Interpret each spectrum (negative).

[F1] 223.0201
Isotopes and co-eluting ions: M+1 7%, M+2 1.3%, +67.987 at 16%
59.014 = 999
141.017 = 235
Probably not a sample metabolite as such: salt cluster ion, C6H9O6Na2-. (p = 0.97). Eluted at 9.0 min. CE 77.

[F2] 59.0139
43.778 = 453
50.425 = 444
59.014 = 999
The ion is C2H3O2-. This scan alone may not settle the call. Eluted at 9.0 min. CE 77.

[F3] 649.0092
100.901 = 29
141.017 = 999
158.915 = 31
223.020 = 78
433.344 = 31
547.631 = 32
Probably not a sample metabolite as such: salt cluster ion, C14H24O18PNa6-. This scan alone may not settle the call. (p = 0.86). Eluted at 9.0 min. CE 77.

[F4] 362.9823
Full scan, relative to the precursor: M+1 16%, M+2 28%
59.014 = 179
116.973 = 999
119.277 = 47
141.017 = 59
Probably not a sample metabolite as such: salt cluster ion, C8H12O8ClNa4-. (p = 0.97). Eluted at 9.0 min. CE 77.

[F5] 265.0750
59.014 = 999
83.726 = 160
The ion is C10H17O6S-. This scan alone may not settle the call. (p = 0.91). Eluted at 9.0 min. CE 77.
Annotated peaks: m/z 59.014 C2H3O2-

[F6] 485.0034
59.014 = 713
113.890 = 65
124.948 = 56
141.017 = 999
Probably not a sample metabolite as such: salt cluster ion, C12H18O12Na4K-. This scan alone may not settle the call. (p = 0.80). Eluted at 9.0 min. CE 77.

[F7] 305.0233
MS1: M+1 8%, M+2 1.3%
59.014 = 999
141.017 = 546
Probably not a sample metabolite as such: salt cluster ion, C8H12O8Na3-. (p = 0.97). Eluted at 9.0 min. CE 77.

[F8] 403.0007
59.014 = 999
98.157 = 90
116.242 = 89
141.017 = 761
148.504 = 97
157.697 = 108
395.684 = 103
Probably not a sample metabolite as such: salt cluster ion, C10H15O10Na3K-. This scan alone may not settle the call. (p = 0.95). Eluted at 9.0 min. CE 77.

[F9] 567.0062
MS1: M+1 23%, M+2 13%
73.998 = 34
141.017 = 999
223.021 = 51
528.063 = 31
Probably not a sample metabolite as such: salt cluster ion, C12H21O16PNa5-. This scan alone may not settle the call. (p = 0.74). Eluted at 9.0 min. CE 77.

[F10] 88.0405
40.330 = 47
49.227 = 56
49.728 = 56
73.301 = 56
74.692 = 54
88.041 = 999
The ion is C3H6NO2-. This scan alone may not settle the call. Eluted at 9.0 min. CE 77.

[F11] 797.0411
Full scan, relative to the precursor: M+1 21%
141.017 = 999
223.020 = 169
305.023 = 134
Probably not a sample metabolite as such: salt cluster ion, C20H30O20Na9-. (p = 0.82). Eluted at 9.0 min. CE 77.

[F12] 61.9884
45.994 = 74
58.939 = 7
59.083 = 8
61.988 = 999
The ion is NO3-. May be an in-source fragment. Eluted at 9.0 min. CE 77.

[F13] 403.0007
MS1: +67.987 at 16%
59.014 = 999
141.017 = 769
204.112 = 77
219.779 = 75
Probably not a sample metabolite as such: salt cluster ion, C10H15O10Na3K-. This scan alone may not settle the call. (p = 0.95). Eluted at 9.0 min. CE 77.

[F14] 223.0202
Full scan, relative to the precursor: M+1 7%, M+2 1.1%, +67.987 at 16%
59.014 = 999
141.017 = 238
Probably not a sample metabolite as such: salt cluster ion, C6H9O6Na2-. (p = 0.97). Eluted at 9.0 min. CE 77.

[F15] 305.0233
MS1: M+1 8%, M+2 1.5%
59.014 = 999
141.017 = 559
Probably not a sample metabolite as such: salt cluster ion, C8H12O8Na3-. (p = 0.97). Eluted at 8.9 min. CE 77.

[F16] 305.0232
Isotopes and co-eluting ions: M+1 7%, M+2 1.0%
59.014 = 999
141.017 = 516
Probably not a sample metabolite as such: salt cluster ion, C8H12O8Na3-. (p = 0.97). Eluted at 9.1 min. CE 77.

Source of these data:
Organism: Escherichia coli
Instrument: Thermo Orbitrap Exploris 240
Preparation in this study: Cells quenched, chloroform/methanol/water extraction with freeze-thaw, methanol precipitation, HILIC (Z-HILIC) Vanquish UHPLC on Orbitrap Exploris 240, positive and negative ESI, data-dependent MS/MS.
Run details: time: 0 h; material: bacterial cell pellet; strain: clinical isolate; dose: 4x MIC
Study: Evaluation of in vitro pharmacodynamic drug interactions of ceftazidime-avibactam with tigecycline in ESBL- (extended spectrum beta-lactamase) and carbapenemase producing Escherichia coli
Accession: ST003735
